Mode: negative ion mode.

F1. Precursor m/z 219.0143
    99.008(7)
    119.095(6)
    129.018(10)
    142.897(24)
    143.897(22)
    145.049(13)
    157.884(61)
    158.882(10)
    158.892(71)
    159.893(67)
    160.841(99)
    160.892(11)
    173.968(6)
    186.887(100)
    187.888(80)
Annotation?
Likely inorganic or metal-containing ion. Estimated probability 0.80. The spectrum may be mixed. RT = 35.4 min Energy setting: 21.5.

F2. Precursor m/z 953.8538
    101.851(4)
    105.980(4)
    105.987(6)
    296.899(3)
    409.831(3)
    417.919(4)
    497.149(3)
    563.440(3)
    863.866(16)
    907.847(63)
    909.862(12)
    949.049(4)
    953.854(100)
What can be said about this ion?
Neutral losses: CO2 to 909.862, CH2O2 to 907.847. RT = 27.9 min Energy setting: 21.5.

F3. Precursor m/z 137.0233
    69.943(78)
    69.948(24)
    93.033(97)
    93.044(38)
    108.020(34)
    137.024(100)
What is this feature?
Neutral losses: CO2 to 93.033. RT = 35.4 min Energy setting: 21.5.

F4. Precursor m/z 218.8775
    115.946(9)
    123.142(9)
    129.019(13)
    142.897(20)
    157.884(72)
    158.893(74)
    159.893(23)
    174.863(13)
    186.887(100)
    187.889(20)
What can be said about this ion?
Likely inorganic or metal-containing ion. Estimated probability 0.80. RT = 39.4 min Energy setting: 21.5.

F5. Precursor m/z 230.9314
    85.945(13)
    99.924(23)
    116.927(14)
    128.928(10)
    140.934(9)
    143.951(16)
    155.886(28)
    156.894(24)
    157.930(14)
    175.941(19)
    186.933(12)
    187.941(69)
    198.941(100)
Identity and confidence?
Likely inorganic or metal-containing ion. Estimated probability 0.80. RT = 30.5 min Energy setting: 21.5.

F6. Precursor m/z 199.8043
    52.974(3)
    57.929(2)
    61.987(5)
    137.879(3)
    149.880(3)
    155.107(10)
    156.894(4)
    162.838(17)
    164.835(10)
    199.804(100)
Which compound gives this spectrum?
Likely inorganic or metal-containing ion. Estimated probability 0.80. The spectrum may be mixed. RT = 28.3 min Energy setting: 21.5.

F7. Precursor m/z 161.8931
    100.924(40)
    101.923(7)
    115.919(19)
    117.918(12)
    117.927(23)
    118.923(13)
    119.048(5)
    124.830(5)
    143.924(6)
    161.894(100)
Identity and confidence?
Likely inorganic or metal-containing ion. Estimated probability 0.80. The spectrum may be mixed. RT = 40.9 min Energy setting: 21.5.

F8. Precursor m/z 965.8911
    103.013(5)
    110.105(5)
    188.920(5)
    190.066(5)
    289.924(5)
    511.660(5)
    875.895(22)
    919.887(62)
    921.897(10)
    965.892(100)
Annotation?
Best ion formula, uncertain: C64H117O5-. Estimated probability 0.57. RT = 29.8 min Energy setting: 21.5.
Peaks: m/z 875.895 C62H115O- | m/z 919.887 C63H115O3- | m/z 965.892 C64H117O5- precursor

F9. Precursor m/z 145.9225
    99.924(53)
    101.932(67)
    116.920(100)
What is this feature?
Likely inorganic or metal-containing ion. Estimated probability 0.80. The spectrum may be mixed. RT = 37.0 min Energy setting: 21.5.

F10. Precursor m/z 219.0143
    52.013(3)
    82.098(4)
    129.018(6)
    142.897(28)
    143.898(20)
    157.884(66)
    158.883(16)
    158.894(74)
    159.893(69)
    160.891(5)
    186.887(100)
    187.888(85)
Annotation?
Likely inorganic or metal-containing ion. Estimated probability 0.80. The spectrum may be mixed. RT = 38.4 min Energy setting: 21.5.

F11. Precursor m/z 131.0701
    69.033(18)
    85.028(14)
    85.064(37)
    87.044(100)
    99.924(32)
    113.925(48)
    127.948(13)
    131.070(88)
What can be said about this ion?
Neutral losses: CH2O2 to 85.064. The spectrum may be mixed. RT = 29.2 min Energy setting: 21.5.

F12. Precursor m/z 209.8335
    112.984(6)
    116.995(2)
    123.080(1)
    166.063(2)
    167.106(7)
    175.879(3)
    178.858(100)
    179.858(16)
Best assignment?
Likely inorganic or metal-containing ion. Estimated probability 0.80. The spectrum may be mixed. RT = 34.5 min Energy setting: 21.5.

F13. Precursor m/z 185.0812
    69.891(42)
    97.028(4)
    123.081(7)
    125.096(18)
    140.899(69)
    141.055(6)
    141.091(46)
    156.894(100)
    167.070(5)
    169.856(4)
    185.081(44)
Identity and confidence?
Neutral losses: CO2 to 141.091. The spectrum may be mixed. RT = 35.7 min Energy setting: 21.5.

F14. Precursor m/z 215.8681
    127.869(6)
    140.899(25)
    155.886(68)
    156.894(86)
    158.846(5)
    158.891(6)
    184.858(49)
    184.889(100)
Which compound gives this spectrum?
Likely inorganic or metal-containing ion. Estimated probability 0.80. RT = 34.9 min Energy setting: 21.5.

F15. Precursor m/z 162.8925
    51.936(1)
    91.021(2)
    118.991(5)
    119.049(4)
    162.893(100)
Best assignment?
Likely inorganic or metal-containing ion. This scan alone may not settle the call. Estimated probability 0.78. The spectrum may be mixed. RT = 33.3 min Energy setting: 21.5.

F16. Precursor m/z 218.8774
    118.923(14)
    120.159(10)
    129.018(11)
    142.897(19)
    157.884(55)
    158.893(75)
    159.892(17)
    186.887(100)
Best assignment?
Likely inorganic or metal-containing ion. Estimated probability 0.80. RT = 39.8 min Energy setting: 21.5.

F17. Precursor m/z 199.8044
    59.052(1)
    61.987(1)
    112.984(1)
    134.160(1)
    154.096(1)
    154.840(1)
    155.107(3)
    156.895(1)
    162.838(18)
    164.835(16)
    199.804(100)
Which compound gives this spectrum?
Likely inorganic or metal-containing ion. Estimated probability 0.80. RT = 28.9 min Energy setting: 21.5.

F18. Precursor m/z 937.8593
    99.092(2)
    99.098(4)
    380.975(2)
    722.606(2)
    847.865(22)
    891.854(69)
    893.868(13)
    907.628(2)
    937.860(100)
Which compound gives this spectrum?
Neutral losses: CO2 to 893.868, CH2O2 to 891.854. RT = 29.5 min Energy setting: 21.5.

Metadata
Organism: Solanum lycopersicum
Instrument: Thermo Q Exactive Plus Orbitrap
Study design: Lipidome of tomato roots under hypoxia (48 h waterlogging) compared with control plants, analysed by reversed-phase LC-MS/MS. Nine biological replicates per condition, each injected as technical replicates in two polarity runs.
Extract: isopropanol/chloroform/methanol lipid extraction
Treatment: hypoxia (48 h waterlogging)
Material: roots
Strain: Moneymaker
Method: C30 reversed phase, negative mode
Title: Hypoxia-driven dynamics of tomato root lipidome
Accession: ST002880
